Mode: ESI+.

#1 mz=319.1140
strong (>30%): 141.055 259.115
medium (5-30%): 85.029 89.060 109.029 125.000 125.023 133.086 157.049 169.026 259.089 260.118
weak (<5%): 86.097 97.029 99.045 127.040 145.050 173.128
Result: Ion C10H24O9P+, likely [M+H]+ of C10H23O9P; structure open. Eluted at 34 s.
Annotated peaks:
- 169.026 C4H10O5P+
- 157.049 C7H9O4+
- 145.050 C6H9O4+
- 141.055 C7H9O3+
- 125.023 C6H5O3+
- 125.000 C2H6O4P+
- 109.029 C6H5O2+
- 97.029 C5H5O2+
- 89.060 C4H9O2+
- 85.029 C4H5O2+
Possible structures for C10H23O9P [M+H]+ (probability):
- O=P(O)(O)OCCOCCOCCOCCOCCO (in silico) (0.21)
- none of these (0.79)

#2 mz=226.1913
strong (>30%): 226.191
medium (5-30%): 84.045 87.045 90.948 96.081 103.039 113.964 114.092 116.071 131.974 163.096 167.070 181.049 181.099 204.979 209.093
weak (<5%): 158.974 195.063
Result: Ion formula probably C12H24N3O+. This spectrum alone may not be enough to confirm it. Eluted at 36 s.

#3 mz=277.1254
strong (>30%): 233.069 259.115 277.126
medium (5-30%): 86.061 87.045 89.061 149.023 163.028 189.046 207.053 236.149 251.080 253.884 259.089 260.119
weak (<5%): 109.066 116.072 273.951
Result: Mass differences fit H2O to 259.115. Low-mass fragments fit 87.045 C4H7O2+. No confident formula. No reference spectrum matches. Eluted at 39 s.

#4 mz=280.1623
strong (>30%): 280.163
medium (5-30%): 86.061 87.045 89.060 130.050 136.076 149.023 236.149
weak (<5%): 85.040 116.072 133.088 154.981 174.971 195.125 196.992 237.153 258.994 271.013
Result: Low-mass fragments fit 130.050 C5H8NO3+, 89.060 C4H9O2+, 87.045 C4H7O2+, 86.061 C4H8NO+, 85.040 C3H5N2O+. No confident formula. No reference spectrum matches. Eluted at 43 s.

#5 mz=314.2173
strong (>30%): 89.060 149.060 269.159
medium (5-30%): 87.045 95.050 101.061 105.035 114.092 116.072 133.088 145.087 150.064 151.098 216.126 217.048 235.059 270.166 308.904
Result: Ion formula probably C13H32NO7+. This spectrum alone may not be enough to confirm it. Eluted at 44 s.
Annotated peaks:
- 269.159 C11H25O7+ loss of C2H7N
- 149.060 C9H9O2+
- 89.060 C4H9O2+

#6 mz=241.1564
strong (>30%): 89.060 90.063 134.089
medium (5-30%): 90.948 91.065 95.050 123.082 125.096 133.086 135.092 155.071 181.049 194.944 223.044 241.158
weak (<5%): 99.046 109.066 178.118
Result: Low-mass fragments fit 155.071 C8H11O3+, 125.096 C8H13O+, 95.050 C6H7O+, 89.060 C4H9O2+. No confident formula. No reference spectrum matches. Eluted at 61 s.

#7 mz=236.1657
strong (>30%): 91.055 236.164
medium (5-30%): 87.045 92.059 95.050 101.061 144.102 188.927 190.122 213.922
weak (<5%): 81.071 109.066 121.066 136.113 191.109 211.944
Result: Ion C14H22NO2+, likely [M+H]+ of C14H21NO2; structure open. Eluted at 88 s.
Annotated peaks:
- 236.164 C14H22NO2+ (precursor)
- 190.122 C12H16NO+ loss of C2H6O
- 144.102 C7H14NO2+ loss of C7H8
- 95.050 C6H7O+
- 91.055 C7H7+

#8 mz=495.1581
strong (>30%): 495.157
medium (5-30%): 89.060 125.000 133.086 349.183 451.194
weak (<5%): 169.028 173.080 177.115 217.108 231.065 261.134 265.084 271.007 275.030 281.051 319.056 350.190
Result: Low-mass fragments fit 89.060 C4H9O2+. No confident formula. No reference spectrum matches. Eluted at 89 s.

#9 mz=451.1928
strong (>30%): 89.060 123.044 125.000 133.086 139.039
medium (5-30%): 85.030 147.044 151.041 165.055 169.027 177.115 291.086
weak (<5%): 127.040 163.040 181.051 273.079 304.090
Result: Ion C16H36O12P+, likely [M+H]+ of C16H35O12P; structure open. Eluted at 90 s.
Annotated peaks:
- 165.055 C9H9O3+
- 147.044 C9H7O2+
- 139.039 C7H7O3+
- 125.000 C2H6O4P+
- 123.044 C7H7O2+
- 89.060 C4H9O2+
Possible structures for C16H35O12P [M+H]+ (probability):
- O=P(O)(O)OCCOCCOCCOCCOCCOCCOCCOCCO (in silico) (0.17)
- none of these (0.83)

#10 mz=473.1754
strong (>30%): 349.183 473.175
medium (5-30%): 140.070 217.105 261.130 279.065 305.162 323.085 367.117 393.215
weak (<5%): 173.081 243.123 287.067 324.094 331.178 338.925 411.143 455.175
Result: Ion formula probably C16H35NaO12P+. Another ion of the same compound would help confirm this. Eluted at 90 s.
Annotated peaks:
- 473.175 C16H35NaO12P+ (precursor)
- 367.117 C14H24O9P+
- 349.183 C14H30NaO8+
- 261.130 C10H22NaO6+
- 243.123 C12H19O5+
- 217.105 C8H18NaO5+
- 173.081 C8H13O4+

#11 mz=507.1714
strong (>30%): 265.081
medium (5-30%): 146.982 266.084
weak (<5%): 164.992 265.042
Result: Ion formula probably C16H38NaO12P2+. Eluted at 91 s.
Annotated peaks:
- 265.081 C8H19NaO6P+
- 164.992 C2H7NaO5P+

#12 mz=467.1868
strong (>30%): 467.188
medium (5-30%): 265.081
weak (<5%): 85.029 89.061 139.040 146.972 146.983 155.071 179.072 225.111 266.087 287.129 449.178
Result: Ion formula probably C21H32NaO10+. Another ion of the same compound would help confirm this. Eluted at 95 s.

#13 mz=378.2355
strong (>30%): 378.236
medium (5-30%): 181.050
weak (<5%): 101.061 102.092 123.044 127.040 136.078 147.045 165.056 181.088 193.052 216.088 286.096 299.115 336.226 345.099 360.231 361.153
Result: Mass differences fit C2H2O to 336.226. Low-mass fragments fit 123.044 C7H7O2+. No confident formula. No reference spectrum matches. Eluted at 96 s.

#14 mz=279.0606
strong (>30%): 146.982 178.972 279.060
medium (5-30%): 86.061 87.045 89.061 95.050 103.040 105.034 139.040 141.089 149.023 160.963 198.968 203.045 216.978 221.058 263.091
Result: Ion C8H17NaO7P+, likely [M+Na]+ of C8H17O7P; structure open. Eluted at 97 s.
Annotated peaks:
- 279.060 C8H17NaO7P+ (precursor)
- 221.058 C8H14O5P+ loss of H3NaO2
- 203.045 C6H13NaO4P+ loss of C2H4O3
- 178.972 C2H5NaO6P+
- 149.023 C8H5O3+
- 146.982 C2H5NaO4P+
- 141.089 C6H14NaO2+
- 105.034 C7H5O+
- 95.050 C6H7O+
- 89.061 C4H9O2+
- 87.045 C4H7O2+
Possible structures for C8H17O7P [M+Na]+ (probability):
- CCCCOCCOP(=O)(O)OCC(=O)O (in silico) (0.10)
- none of these (0.90)

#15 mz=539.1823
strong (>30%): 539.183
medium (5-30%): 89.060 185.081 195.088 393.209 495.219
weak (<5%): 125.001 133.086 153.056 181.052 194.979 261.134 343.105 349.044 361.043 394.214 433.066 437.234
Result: Low-mass fragments fit 89.060 C4H9O2+. No confident formula. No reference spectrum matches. Eluted at 105 s.

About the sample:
Sample origin: Homo sapiens
MS platform: Q Exactive
Preparation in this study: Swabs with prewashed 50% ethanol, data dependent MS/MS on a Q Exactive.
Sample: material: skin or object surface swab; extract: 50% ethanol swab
Data set: MS Group 4 Person 4.1 through 4.4
MassIVE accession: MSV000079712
